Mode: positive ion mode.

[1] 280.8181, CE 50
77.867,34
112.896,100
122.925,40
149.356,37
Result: Reads as inorganic or metal-containing ion. This scan alone may not settle the call. Estimated probability 0.78. Eluted at 458 s.

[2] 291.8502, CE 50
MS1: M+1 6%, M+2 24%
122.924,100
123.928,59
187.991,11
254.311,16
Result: Reads as inorganic or metal-containing ion. Estimated probability 0.65. Eluted at 459 s.

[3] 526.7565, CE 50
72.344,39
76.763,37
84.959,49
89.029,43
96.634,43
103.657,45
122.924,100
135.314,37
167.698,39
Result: Reads as inorganic or metal-containing ion. This scan alone may not settle the call. Estimated probability 0.78. Eluted at 458 s.

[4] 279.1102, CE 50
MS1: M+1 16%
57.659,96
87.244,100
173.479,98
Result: The ion is C12H20KN2O3+. Another ion of the same compound would help confirm this. Some main peaks are unassigned, so the spectrum may be mixed. Eluted at 458 s.

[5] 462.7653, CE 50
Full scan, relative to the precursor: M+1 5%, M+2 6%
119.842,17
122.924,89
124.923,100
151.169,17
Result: Reads as inorganic or metal-containing ion. Estimated probability 0.65. Eluted at 460 s.

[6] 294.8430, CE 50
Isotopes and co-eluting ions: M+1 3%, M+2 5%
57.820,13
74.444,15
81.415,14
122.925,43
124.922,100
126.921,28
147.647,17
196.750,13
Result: Reads as inorganic or metal-containing ion. Estimated probability 0.80. Eluted at 459 s.

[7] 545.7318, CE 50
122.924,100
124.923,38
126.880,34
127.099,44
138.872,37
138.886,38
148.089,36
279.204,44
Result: Reads as inorganic or metal-containing ion. Estimated probability 0.65. Eluted at 459 s.

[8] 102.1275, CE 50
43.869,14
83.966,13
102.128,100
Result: The ion is C6H16N+. This scan alone may not settle the call. Eluted at 459 s.

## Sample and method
Mass spectrometer: Thermo Orbitrap Exploris 240
Sample: run type: pooled QC; chromatography: HILIC; Atlantis Premier BEH Z-HILIC (100 x 2.1mm, 1.7um); material: Red blood cells
Study: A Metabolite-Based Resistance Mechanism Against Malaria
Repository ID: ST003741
